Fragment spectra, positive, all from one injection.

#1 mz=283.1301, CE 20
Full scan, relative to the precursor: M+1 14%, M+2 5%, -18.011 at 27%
247.108:999[C10H19N2O3S+] 212.092:515 265.120:319[C10H21N2O4S+] 176.073:314[C7H14NO2S+] 121.030:210[C4H9O2S+] 145.096:209[C6H13N2O2+] 100.075:208[C5H10NO+] 266.102:197[C10H20NO5S+] 283.131:193[C10H23N2O5S+ (precursor)] 238.107:188 135.009:176[C4H7O3S+] 229.098:168[C10H17N2O2S+] 255.130:163 101.069:161[C4H9N2O+] 202.086:154 102.054:148[C4H8NO2+] 267.110:108 230.080:88
Result: C10H23N2O5S+; most likely C10H22N2O5S as [M+H]+. No structure assigned. It comes off at 681 s.

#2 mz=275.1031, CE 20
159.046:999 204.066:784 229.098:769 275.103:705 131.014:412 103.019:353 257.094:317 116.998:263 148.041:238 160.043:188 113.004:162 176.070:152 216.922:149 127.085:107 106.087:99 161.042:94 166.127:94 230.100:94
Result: Neutral losses: CH2O2 to 229.098. Small ions: 127.085 C6H11N2O+. No formula scored well. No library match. It comes off at 673 s.

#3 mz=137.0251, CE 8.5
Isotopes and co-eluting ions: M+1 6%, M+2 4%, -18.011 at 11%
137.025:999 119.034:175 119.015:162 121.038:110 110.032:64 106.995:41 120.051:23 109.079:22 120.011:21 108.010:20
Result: Neutral losses: H2O to 119.015. No formula scored well. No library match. It comes off at 667 s.

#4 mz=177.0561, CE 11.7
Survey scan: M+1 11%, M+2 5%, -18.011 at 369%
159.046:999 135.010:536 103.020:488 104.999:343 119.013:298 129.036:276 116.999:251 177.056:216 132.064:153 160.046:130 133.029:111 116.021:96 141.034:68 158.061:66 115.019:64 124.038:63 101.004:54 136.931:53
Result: Probably not a sample metabolite as such: aluminium adduct ion, AlC5H12NO4+. It comes off at 678 s.

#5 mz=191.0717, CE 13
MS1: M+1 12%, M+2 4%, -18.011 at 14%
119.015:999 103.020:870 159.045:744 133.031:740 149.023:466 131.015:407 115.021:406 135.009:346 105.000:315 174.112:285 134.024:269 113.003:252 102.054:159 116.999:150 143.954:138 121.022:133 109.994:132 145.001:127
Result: Neutral losses: CH4O to 159.045, C4H8 to 135.009. No formula scored well. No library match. It comes off at 678 s.

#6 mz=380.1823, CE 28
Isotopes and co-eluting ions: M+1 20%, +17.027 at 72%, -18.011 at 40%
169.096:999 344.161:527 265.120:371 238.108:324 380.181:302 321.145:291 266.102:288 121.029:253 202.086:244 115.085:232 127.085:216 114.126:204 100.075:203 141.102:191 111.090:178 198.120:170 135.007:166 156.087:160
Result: Neutral losses: 2 H2O to 344.161. Small ions: 169.096 C8H13N2O2+, 127.085 C6H11N2O+, 115.085 C5H11N2O+, 111.090 C6H11N2+. No formula scored well. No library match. It comes off at 671 s.

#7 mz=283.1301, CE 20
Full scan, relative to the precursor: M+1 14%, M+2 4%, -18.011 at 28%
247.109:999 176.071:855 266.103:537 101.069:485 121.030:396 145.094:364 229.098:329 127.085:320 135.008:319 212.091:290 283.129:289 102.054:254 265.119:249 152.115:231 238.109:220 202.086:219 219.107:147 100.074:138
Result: Neutral losses: NH3 to 266.103, H2O to 265.119, 2 H2O to 247.109, 3 H2O to 229.098. Small ions: 127.085 C6H11N2O+, 102.054 C4H8NO2+. No formula scored well. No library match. It comes off at 659 s.

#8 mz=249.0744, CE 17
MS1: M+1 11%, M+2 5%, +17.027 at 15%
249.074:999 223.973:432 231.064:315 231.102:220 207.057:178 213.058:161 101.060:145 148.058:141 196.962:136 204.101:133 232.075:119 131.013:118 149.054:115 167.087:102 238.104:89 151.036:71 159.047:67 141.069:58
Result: Neutral losses: H2O to 231.064. No formula scored well. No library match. It comes off at 666 s.

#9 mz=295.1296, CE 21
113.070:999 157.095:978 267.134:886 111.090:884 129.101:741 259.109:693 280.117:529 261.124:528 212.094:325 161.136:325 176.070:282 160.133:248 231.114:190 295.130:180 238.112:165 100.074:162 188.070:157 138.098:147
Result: Neutral losses: CO to 267.134, 2 H2O to 259.109, CH2O2 + H2O to 231.114. Small ions: 129.101 C6H13N2O+, 113.070 C5H9N2O+, 111.090 C6H11N2+. No formula scored well. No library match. It comes off at 652 s.

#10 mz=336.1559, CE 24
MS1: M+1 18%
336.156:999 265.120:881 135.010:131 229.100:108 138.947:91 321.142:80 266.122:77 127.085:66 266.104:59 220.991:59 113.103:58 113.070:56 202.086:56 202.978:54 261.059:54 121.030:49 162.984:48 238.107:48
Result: Small ions: 127.085 C6H11N2O+, 113.070 C5H9N2O+. No formula scored well. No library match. It comes off at 682 s.

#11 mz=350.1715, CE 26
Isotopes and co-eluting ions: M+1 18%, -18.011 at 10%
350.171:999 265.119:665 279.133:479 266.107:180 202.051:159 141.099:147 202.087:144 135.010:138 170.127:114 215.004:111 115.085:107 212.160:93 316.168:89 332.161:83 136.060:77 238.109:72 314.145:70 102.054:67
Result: Neutral losses: H2O to 332.161. Small ions: 170.127 C8H16N3O+, 115.085 C5H11N2O+, 102.054 C4H8NO2+. No formula scored well. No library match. It comes off at 659 s.

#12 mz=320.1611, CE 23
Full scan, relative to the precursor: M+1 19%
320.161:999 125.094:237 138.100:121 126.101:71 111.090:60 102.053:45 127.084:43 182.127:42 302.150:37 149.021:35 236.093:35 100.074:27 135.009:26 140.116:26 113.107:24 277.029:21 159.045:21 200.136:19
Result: Neutral losses: H2O to 302.150. Small ions: 113.107 C6H13N2+, 111.090 C6H11N2+, 100.074 C5H10NO+. No formula scored well. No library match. It comes off at 663 s.

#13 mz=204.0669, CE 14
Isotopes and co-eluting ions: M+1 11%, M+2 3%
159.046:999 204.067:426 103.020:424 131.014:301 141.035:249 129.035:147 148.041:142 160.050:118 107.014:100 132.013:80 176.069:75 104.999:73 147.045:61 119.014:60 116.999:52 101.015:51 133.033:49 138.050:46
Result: Neutral losses: CH3NO to 159.046, C2H5NO2 to 129.035. No formula scored well. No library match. It comes off at 666 s.

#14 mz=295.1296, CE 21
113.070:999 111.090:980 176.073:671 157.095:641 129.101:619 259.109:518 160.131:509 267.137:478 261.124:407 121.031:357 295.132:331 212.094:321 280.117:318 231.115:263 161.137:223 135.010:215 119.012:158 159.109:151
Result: Neutral losses: CH2O2 + H2O to 231.115. Small ions: 160.131 C8H18NO2+, 129.101 C6H13N2O+, 113.070 C5H9N2O+. No formula scored well. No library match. It comes off at 674 s.

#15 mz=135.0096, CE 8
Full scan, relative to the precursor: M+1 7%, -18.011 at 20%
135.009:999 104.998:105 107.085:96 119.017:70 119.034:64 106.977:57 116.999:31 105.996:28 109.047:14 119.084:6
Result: Neutral losses: H2O to 116.999, CH2O to 104.998. No formula scored well. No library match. It comes off at 655 s.

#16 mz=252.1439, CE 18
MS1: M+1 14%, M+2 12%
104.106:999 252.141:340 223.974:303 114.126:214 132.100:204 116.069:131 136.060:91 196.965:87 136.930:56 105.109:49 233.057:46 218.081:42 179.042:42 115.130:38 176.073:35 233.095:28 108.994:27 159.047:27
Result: Small ions: 136.060 C5H6N5+, 132.100 C6H14NO2+, 116.069 C5H10NO2+, 114.126 C7H16N+, 104.106 C5H14NO+. Commonly read as 104.106 (choline), though other structures fit. No formula scored well. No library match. It comes off at 664 s.

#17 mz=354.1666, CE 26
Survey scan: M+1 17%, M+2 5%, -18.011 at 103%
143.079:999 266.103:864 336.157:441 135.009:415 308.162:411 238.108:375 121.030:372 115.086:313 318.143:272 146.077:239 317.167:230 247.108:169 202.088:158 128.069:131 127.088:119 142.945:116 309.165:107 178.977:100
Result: Neutral losses: H2O to 336.157, CH2O2 to 308.162. Small ions: 128.069 C6H10NO2+. No formula scored well. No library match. It comes off at 662 s.

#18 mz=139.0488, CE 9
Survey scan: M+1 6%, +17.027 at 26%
139.048:999[C6H7N2O2+ (precursor)] 121.038:507[C6H5N2O+] 122.037:59 110.075:25 125.094:15 105.055:13 120.992:12
Result: C6H7N2O2+; most likely C6H6N2O2 as [M+H]+. No structure assigned. It comes off at 671 s.
Chance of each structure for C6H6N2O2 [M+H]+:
- Nicoxamat, O=C(NO)c1cccnc1 (0.18)
- Urocanic acid, O=C(O)C=Cc1cnc[nH]1 (0.03)
- not listed (0.79)

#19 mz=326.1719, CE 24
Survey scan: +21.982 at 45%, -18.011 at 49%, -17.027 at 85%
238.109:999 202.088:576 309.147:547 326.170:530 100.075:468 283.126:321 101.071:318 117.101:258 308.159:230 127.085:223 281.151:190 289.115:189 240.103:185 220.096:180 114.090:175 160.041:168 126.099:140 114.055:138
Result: Small ions: 127.085 C6H11N2O+, 117.101 C5H13N2O+, 114.090 C6H12NO+, 100.075 C5H10NO+. No formula scored well. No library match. It comes off at 652 s.

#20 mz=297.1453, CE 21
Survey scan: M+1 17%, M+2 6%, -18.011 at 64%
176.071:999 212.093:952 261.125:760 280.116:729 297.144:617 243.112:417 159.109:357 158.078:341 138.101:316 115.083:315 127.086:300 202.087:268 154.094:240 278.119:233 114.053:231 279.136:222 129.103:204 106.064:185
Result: Small ions: 138.101 C7H12N3+, 106.064 C7H8N+. No formula scored well. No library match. It comes off at 670 s.

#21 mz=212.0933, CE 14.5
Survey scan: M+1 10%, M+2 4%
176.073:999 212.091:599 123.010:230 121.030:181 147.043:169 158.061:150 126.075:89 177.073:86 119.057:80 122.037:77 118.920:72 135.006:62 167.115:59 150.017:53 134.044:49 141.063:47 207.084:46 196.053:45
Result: Neutral losses: 2 H2O to 176.073, 3 H2O to 158.061, C3H9NO2 to 121.030. Candidate ion formulas, none certain: C7H18NO4S+ 0.26. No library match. It comes off at 681 s.

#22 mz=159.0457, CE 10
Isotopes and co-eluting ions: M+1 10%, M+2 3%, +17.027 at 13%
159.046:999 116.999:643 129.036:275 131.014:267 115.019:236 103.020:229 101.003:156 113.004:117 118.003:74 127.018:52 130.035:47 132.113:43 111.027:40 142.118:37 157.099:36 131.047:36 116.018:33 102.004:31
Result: Neutral losses: C2H4 to 131.014, C3H6 to 116.999, C2H6O to 113.004. No formula scored well. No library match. It comes off at 666 s.

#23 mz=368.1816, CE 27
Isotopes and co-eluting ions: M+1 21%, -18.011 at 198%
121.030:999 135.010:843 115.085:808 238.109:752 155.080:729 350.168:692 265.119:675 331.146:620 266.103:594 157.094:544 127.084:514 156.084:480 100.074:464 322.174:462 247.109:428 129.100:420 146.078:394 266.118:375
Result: Small ions: 155.080 C7H11N2O2+, 115.085 C5H11N2O+. No formula scored well. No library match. It comes off at 678 s.

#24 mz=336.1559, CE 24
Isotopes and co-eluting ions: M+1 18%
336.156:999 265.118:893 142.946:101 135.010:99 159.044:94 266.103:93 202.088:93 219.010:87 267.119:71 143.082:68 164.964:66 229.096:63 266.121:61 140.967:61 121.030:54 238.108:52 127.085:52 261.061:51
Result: Candidate ion formulas, none certain: C13H26N3O5S+ 0.68. If right, neutral C13H25N3O5S, [M+H]+. If C13H26N3O5S+: fragments: 266.103 C10H20NO5S+, 265.118 C10H21N2O4S+, 238.108 C9H20NO4S+, 202.088 C9H16NO2S+, 135.010 C4H7O3S+, 127.085 C6H11N2O+, 121.030 C4H9O2S+. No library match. It comes off at 659 s.

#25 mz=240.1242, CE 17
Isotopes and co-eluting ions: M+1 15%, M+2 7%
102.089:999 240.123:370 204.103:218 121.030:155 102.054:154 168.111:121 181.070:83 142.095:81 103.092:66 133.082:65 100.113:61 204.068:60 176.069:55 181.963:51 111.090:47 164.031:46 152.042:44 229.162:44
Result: Neutral losses: 2 H2O to 204.103. No formula scored well. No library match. It comes off at 649 s.

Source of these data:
Sample origin: Homo sapiens
Instrument: Agilent 6550 QTOF
Run details: method: HILIC positive mode; material: follicular fluid; fertility status: Control; sample source: Follicular fluid
Study: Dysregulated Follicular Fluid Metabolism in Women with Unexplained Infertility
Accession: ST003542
